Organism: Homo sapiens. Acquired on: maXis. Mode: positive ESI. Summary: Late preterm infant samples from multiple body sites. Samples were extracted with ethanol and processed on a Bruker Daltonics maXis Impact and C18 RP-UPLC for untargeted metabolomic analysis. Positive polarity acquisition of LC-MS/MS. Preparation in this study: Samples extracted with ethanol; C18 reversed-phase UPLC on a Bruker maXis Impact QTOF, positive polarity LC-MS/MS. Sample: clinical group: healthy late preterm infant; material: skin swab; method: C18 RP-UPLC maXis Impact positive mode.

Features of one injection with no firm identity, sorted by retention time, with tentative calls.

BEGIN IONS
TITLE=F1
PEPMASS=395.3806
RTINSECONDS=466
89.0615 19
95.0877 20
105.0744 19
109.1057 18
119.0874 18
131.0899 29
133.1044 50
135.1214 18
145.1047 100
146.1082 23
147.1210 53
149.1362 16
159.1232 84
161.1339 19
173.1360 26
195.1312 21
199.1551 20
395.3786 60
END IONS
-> Low-mass fragments fit 89.0615 C4H9O2+.

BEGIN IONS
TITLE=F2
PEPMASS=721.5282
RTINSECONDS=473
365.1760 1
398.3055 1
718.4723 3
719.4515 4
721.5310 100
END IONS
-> Ion formula probably C40H74NaO9+. Another ion of the same compound would help confirm this.

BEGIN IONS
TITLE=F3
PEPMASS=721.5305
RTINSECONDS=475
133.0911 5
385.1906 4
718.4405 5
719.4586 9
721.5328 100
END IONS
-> Ion formula probably C40H74NaO9+. Another ion of the same compound would help confirm this.

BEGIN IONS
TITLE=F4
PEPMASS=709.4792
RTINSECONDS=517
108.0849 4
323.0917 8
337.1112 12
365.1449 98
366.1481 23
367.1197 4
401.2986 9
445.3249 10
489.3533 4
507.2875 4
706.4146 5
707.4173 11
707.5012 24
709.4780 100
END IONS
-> Ranked ion formulas (unconfirmed): C40H70O8P+, score 0.17.

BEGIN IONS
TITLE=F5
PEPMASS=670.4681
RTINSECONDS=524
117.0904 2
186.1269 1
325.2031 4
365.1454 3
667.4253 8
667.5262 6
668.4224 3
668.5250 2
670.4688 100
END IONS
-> Ion formula probably C38H65NNaO7+. Another ion of the same compound would help confirm this.

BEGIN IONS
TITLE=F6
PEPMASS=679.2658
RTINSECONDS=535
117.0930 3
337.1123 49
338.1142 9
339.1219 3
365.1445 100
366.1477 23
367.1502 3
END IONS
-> Ranked ion formulas (unconfirmed): C33H43O15+, score 0.17.

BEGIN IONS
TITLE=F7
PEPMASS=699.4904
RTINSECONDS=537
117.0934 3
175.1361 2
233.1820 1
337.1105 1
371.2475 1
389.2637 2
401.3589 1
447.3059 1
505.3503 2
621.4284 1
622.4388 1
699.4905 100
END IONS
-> Ion formula probably C39H72O8P+. Another ion of the same compound would help confirm this.

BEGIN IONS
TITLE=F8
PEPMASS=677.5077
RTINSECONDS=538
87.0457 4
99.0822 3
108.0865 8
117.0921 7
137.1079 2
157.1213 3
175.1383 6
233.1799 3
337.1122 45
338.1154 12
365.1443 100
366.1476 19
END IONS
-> [M+Na]+ of C37H70N2O7; a weak lead is CC(C)CCCCCCCCCCCC(=O)OC(CCCCCCCCCCCC(C)C)CC(=O)NCC(=O)NC(CO)C(=O)O or something close to it. A better scan would help confirm this.
Fragment ions: 117.0921 = C6H13O2+; 87.0457 = C4H7O2+
Chance of each structure for C37H70N2O7 [M+Na]+: CC(C)CCCCCCCCCCCC(=O)OC(CCCCCCCCCCCC(C)C)CC(=O)NCC(=O)NC(CO)C(=O)O, p=0.50; something else, p=0.50
